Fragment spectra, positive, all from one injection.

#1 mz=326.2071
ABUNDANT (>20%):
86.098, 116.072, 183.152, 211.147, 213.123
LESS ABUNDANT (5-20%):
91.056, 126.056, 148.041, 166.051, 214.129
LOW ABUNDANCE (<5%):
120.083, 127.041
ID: Ion formula probably C16H28N3O4+. The call may need more than this one scan. Elutes at 0.7 min.

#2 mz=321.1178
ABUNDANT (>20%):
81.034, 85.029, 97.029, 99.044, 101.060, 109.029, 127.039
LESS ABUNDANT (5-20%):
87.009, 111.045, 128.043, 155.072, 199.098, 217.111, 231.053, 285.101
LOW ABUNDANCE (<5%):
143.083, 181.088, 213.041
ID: Likely formula C13H20O9 ([M+H]+, ion C13H21O9+). Elutes at 0.7 min.
Peak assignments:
  81.034 C5H5O+
  85.029 C4H5O2+
  97.029 C5H5O2+
  99.044 C5H7O2+
  101.060 C5H9O2+
  109.029 C6H5O2+
  111.045 C6H7O2+
  127.039 C6H7O3+
  199.098 C10H15O4+

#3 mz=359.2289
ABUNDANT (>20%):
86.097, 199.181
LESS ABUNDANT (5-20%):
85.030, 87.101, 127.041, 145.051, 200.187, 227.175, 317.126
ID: [M+H]+ of C16H30N4O5; a weak lead is Ile-Leu-Asn, CCC(C)C(N)C(=O)NC(CC(C)C)C(=O)NC(CC(N)=O)C(=O)O or something close to it. Class: Polypeptides. Elutes at 1.1 min.
Peak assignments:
  86.097 C5H12N+
  145.051 C7H5N4+
  199.181 C11H23N2O+
  227.175 C12H23N2O2+
Candidates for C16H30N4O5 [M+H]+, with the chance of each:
  Ile-Leu-Asn, CCC(C)C(N)C(=O)NC(CC(C)C)C(=O)NC(CC(N)=O)C(=O)O: 11%
  Leu-Leu-Asn, CC(C)CC(N)C(=O)NC(CC(C)C)C(=O)NC(CC(N)=O)C(=O)O: 6%
  Leu-Ile-Asn, CCC(C)C(NC(=O)C(N)CC(C)C)C(=O)NC(CC(N)=O)C(=O)O: 5%
  Ile-Ile-Asn, CCC(C)C(N)C(=O)NC(C(=O)NC(CC(N)=O)C(=O)O)C(C)CC: 5%
  something else: 73%

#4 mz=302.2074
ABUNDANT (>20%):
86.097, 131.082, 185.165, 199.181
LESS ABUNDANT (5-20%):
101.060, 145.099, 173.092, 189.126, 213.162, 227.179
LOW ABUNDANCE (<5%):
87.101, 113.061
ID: Likely formula C14H27N3O4 ([M+H]+, ion C14H28N3O4+). This scan alone may not settle the call. Elutes at 1.1 min.
Peak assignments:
  86.097 C5H12N+
  101.060 C5H9O2+
  113.061 C6H9O2+
  131.082 C5H11N2O2+
  173.092 C7H13N2O3+
  185.165 C10H21N2O+
  189.126 C11H15N3+•
  199.181 C11H23N2O+

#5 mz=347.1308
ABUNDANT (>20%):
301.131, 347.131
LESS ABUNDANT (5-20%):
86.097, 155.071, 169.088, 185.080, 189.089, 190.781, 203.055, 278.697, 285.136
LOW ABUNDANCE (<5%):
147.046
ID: Precursor loses C6H10O5 to 185.080. Small ions: 155.071 C8H11O3+. Elutes at 1.1 min.

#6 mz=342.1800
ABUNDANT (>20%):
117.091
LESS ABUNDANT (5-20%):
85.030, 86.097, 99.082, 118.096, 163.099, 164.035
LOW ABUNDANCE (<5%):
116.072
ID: Small ions: 163.099 C8H11N4+, 117.091 C6H13O2+. Elutes at 1.1 min.

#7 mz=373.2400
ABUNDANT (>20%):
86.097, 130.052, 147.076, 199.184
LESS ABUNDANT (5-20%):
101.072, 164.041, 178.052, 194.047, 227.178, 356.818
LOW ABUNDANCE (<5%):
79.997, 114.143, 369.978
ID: Small ions: 147.076 C5H11N2O3+, 86.097 C5H12N+. Commonly read as 86.097 (leucine or isoleucine immonium), though other structures fit. Elutes at 1.3 min.

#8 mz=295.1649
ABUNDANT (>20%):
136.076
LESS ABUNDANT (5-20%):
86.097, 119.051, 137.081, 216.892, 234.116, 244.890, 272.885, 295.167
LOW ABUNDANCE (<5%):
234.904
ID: Likely formula C15H22N2O4 ([M+H]+, ion C15H23N2O4+). Class: Carboxylic acids and derivatives. This scan alone may not settle the call. Elutes at 1.5 min.
Peak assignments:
  86.097 C5H12N+
  136.076 C8H10NO+
  295.167 precursor
Candidates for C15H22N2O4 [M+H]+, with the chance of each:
  H-Tyr-Leu-OH, CC(C)CC(NC(=O)C(N)Cc1ccc(O)cc1)C(=O)O: 4%
  H-Tyr-Ile-OH, CCC(C)C(NC(=O)C(N)Cc1ccc(O)cc1)C(=O)O: 4%
  CCCCC(NC(=O)C(N)Cc1ccc(O)cc1)C(=O)O: 3%
  something else: 89%

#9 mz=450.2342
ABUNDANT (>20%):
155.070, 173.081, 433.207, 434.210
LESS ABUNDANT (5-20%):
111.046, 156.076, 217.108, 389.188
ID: [M+NH4]+ of C20H32O10, probably 1,4,7,14,17,20-hexaoxacyclohexacosane-8,13,21,26-tetrone, O=C1CCCCC(=O)OCCOCCOC(=O)CCCCC(=O)OCCOCCO1. Class: Carboxylic acids and derivatives. Elutes at 1.5 min.
Peak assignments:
  155.070 C8H11O3+
  173.081 C8H13O4+
  217.108 C10H17O5+
  433.207 C20H33O10+ (loss of NH3)
Candidates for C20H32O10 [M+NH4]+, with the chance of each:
  1,4,7,14,17,20-hexaoxacyclohexacosane-8,13,21,26-tetrone, O=C1CCCCC(=O)OCCOCCOC(=O)CCCCC(=O)OCCOCCO1: 72%
  something else: 28%

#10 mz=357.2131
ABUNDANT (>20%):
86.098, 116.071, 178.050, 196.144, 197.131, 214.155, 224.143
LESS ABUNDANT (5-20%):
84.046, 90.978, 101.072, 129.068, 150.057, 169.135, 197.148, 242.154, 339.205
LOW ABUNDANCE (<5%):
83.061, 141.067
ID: Ion formula probably C16H29N4O5+. The call may need more than this one scan. Elutes at 1.6 min.
Peak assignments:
  83.061 C4H7N2+
  116.071 C5H10NO2+
  141.067 C6H9N2O2+
  178.050 C9H8NO3+
  196.144 C10H18N3O+
  214.155 C10H20N3O2+
  242.154 C14H18N4+•

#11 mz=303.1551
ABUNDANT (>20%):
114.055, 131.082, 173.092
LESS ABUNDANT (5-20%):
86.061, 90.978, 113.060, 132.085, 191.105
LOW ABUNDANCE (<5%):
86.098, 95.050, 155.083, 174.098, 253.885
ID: Tentatively CC(=O)NC(CCCN(O)C(=O)C=C(C)CCO)C(=O)O (C13H22N2O6, [M+H]+). This scan alone may not settle the call. Elutes at 1.6 min.
Peak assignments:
  113.060 C6H9O2+
  114.055 C5H8NO2+
  131.082 C5H11N2O2+
  173.092 C7H13N2O3+
Candidates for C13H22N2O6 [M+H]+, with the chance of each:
  CC(=O)NC(CCCN(O)C(=O)C=C(C)CCO)C(=O)O: 67%
  something else: 33%

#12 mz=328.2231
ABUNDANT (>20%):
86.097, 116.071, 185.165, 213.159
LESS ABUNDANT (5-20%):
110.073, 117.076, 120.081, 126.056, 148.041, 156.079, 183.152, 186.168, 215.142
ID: [M+H]+ of C16H29N3O4; a weak lead is Leu-Val-Pro, CC(C)CC(N)C(=O)NC(C(=O)N1CCCC1C(=O)O)C(C)C or something close to it. Class: Carboxylic acids and derivatives. Elutes at 1.7 min.
Peak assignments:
  86.097 C5H12N+
  116.071 C5H10NO2+
  120.081 C8H10N+
  185.165 C10H21N2O+
  213.159 C11H21N2O2+
Candidates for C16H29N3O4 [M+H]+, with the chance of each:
  Ile-Val-Pro, CCC(C)C(N)C(=O)NC(C(=O)N1CCCC1C(=O)O)C(C)C: 10%
  Val-Ile-Pro, CCC(C)C(NC(=O)C(N)C(C)C)C(=O)N1CCCC1C(=O)O: 8%
  Leu-Val-Pro, CC(C)CC(N)C(=O)NC(C(=O)N1CCCC1C(=O)O)C(C)C: 6%
  Val-Leu-Pro, CC(C)CC(NC(=O)C(N)C(C)C)C(=O)N1CCCC1C(=O)O: 4%
  something else: 72%

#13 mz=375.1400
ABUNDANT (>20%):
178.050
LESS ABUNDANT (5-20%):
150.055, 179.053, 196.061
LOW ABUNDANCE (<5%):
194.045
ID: [M+NH4]+ of C15H19NO9; a weak lead is HMBOA + O-Hex, COc1ccc2c(c1)OC(OC1OC(CO)C(O)C(O)C1O)C(=O)N2 or something close to it. Elutes at 2.0 min.
Peak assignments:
  150.055 C8H8NO2+
  178.050 C9H8NO3+
  194.045 C9H8NO4+
  196.061 C9H10NO4+
Candidates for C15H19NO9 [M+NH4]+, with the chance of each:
  HMBOA + O-Hex, COc1ccc2c(c1)OC(OC1OC(CO)C(O)C(O)C1O)C(=O)N2: 70%
  CON1C(=O)C(OC2OC(CO)C(O)C(O)C2O)Oc2ccccc21: 5%
  COc1ccc2c(c1)OC(C1OC(CO)C(O)C(O)C1O)C(=O)N2O: 4%
  something else: 21%

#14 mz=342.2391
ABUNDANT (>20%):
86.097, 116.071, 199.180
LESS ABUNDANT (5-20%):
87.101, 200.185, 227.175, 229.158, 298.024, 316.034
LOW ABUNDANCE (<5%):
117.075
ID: [M+H]+ of C17H31N3O4; a weak lead is Ile-Ile-Pro, CCC(C)C(N)C(=O)NC(C(=O)N1CCCC1C(=O)O)C(C)CC or something close to it. Class: Carboxylic acids and derivatives. Elutes at 2.1 min.
Peak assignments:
  86.097 C5H12N+
  116.071 C5H10NO2+
  199.180 C11H23N2O+
  227.175 C12H23N2O2+
Candidates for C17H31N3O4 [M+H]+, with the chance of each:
  Ile-Ile-Pro, CCC(C)C(N)C(=O)NC(C(=O)N1CCCC1C(=O)O)C(C)CC: 25%
  Ile-Leu-Pro, CCC(C)C(N)C(=O)NC(CC(C)C)C(=O)N1CCCC1C(=O)O: 8%
  Leu-Ile-Pro, CCC(C)C(NC(=O)C(N)CC(C)C)C(=O)N1CCCC1C(=O)O: 5%
  Leu-Leu-Pro, CC(C)CC(N)C(=O)NC(CC(C)C)C(=O)N1CCCC1C(=O)O: 5%
  something else: 57%

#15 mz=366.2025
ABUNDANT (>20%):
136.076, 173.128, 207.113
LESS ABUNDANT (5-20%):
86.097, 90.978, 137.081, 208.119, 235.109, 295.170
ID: [M+H]+ of C18H27N3O5; a weak lead is Ala-Tyr-Leu, CC(C)CC(NC(=O)C(Cc1ccc(O)cc1)NC(=O)C(C)N)C(=O)O or something close to it. Elutes at 2.1 min.
Peak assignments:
  86.097 C5H12N+
  136.076 C8H10NO+
  173.128 C8H17N2O2+
  207.113 C11H15N2O2+
  208.119 C8H18NO5+
  235.109 C12H15N2O3+

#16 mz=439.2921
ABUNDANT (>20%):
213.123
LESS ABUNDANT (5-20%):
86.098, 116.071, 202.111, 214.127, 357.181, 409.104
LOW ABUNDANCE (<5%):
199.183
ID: [M+H]+ of C22H38N4O5; a weak lead is CCC(C)C(N)C(=O)NC(CC(C)C)C(=O)N1CCCC1C(=O)N1CCCC1C(=O)O or something close to it. Class: Polypeptides. Elutes at 2.2 min.
Peak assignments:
  116.071 C5H10NO2+
  213.123 C10H17N2O3+
Candidates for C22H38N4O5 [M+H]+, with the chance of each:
  CCC(C)C(N)C(=O)NC(CC(C)C)C(=O)N1CCCC1C(=O)N1CCCC1C(=O)O: 15%
  CCC(C)C(NC(=O)C(N)CC(C)C)C(=O)N1CCCC1C(=O)N1CCCC1C(=O)O (in silico): 6%
  CC(C)CC(N)C(=O)NC(CC(C)C)C(=O)N1CCCC1C(=O)N1CCCC1C(=O)O (in silico): 5%
  CCC(C)C(N)C(=O)NC(C(=O)N1CCCC1C(=O)N1CCCC1C(=O)O)C(C)CC (in silico): 4%
  something else: 70%

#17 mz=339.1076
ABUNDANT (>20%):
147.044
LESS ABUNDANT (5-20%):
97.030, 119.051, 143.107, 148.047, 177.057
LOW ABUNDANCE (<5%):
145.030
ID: [M+H]+ of C16H18O8; a weak lead is 4-P-Coumaroylquinic acid, O=C(C=Cc1ccc(O)cc1)OC1C(O)CC(O)(C(=O)O)CC1O or something close to it. This ion alone may not settle the call. Elutes at 2.2 min.
Peak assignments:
  143.107 C8H15O2+
  147.044 C9H7O2+

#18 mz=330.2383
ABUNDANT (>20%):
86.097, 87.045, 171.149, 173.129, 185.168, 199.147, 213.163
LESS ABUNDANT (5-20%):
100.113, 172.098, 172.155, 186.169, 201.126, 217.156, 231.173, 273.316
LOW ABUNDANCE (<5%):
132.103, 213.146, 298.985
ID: Small ions: 173.129 C8H17N2O2+, 86.097 C5H12N+. Commonly read as 86.097 (leucine or isoleucine immonium), though other structures fit. Formula candidates: C16H32N3O4+ (score 0.11, explains 37%). Elutes at 2.2 min.

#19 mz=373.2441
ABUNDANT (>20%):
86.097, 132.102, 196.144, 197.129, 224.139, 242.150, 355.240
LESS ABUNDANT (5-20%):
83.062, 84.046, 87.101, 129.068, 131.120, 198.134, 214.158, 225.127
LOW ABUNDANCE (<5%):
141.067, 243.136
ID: [M+H]+ of C17H32N4O5; a weak lead is Gln-Leu-Ile, CCC(C)C(NC(=O)C(CC(C)C)NC(=O)C(N)CCC(N)=O)C(=O)O or something close to it. Class: Carboxylic acids and derivatives. Elutes at 2.3 min.
Peak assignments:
  86.097 C5H12N+
  132.102 C6H14NO2+
  196.144 C10H18N3O+
  197.129 C10H17N2O2+
  224.139 C11H18N3O2+
  225.127 C14H15N3+•
  242.150 C11H20N3O3+

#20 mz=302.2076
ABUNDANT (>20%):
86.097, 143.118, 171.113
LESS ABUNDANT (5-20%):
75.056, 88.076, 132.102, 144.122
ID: [M+H]+ of C14H27N3O4; a weak lead is Gly-Leu-Ile, CCC(C)C(NC(=O)C(CC(C)C)NC(=O)CN)C(=O)O or something close to it. Elutes at 2.3 min.
Peak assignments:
  75.056 C2H7N2O+
  86.097 C5H12N+
  88.076 C4H10NO+
  132.102 C6H14NO2+
  143.118 C7H15N2O+
  171.113 C8H15N2O2+
Candidates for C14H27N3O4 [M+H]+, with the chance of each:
  Gly-Ile-Ile, CCC(C)C(NC(=O)C(NC(=O)CN)C(C)CC)C(=O)O: 17%
  Gly-Leu-Ile, CCC(C)C(NC(=O)C(CC(C)C)NC(=O)CN)C(=O)O: 5%
  Gly-Ile-Leu, CCC(C)C(NC(=O)CN)C(=O)NC(CC(C)C)C(=O)O: 4%
  something else: 74%

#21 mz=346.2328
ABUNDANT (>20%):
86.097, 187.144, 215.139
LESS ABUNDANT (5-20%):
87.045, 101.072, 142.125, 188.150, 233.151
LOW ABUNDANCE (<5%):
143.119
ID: [M+H]+ of C16H31N3O5; a weak lead is Thr-Leu-Ile, CCC(C)C(NC(=O)C(CC(C)C)NC(=O)C(N)C(C)O)C(=O)O or something close to it. Class: Polypeptides. Elutes at 2.4 min.
Peak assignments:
  86.097 C5H12N+
  143.119 C7H15N2O+
  187.144 C9H19N2O2+
  215.139 C10H19N2O3+
Candidates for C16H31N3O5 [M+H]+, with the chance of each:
  Thr-Ile-Ile, CCC(C)C(NC(=O)C(NC(=O)C(N)C(C)O)C(C)CC)C(=O)O: 13%
  Thr-Ile-Leu, CCC(C)C(NC(=O)C(N)C(C)O)C(=O)NC(CC(C)C)C(=O)O: 7%
  Thr-Leu-Ile, CCC(C)C(NC(=O)C(CC(C)C)NC(=O)C(N)C(C)O)C(=O)O: 5%
  something else: 75%

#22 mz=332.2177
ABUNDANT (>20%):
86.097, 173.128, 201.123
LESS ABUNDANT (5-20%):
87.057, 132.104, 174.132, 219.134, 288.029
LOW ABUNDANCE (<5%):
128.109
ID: Small ions: 86.097 C5H12N+. Commonly read as 86.097 (leucine or isoleucine immonium), though other structures fit. Formula candidates: C15H30N3O5+ (score 0.32, explains 46%). Elutes at 2.4 min.

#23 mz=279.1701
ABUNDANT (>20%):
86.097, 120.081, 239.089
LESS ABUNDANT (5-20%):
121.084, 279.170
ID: [M+H]+ of C15H22N2O3; a weak lead is H-Phe-Leu-OH, CC(C)CC(NC(=O)C(N)Cc1ccccc1)C(=O)O or something close to it. Class: Carboxylic acids and derivatives. Elutes at 2.4 min.
Peak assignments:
  86.097 C5H12N+
  120.081 C8H10N+
  279.170 precursor

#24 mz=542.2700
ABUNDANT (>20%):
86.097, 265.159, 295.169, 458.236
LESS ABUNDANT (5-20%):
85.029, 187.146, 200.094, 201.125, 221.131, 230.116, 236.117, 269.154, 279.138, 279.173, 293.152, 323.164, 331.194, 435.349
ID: Small ions: 86.097 C5H12N+. Commonly read as 86.097 (leucine or isoleucine immonium), though other structures fit. Elutes at 2.4 min.

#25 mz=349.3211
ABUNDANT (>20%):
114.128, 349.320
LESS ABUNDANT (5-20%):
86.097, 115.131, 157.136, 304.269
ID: Ion formula probably C22H41N2O+. Elutes at 2.4 min.
Peak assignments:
  86.097 C5H12N+
  114.128 C7H16N+
  349.320 precursor
Candidates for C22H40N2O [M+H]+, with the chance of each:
  CC1CCC2C13CCC1(C)OC2(C)C(NCCCCCN(C)C)C1C3: 10%
  something else: 90%

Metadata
Source: Zea mays
MS platform: Q-Exactive
This injection: method: Q-Exactive LC-MS/MS
Project: 3D-Maize I
Keywords: Maize, Metabolomics, LC-MS/MS
Repository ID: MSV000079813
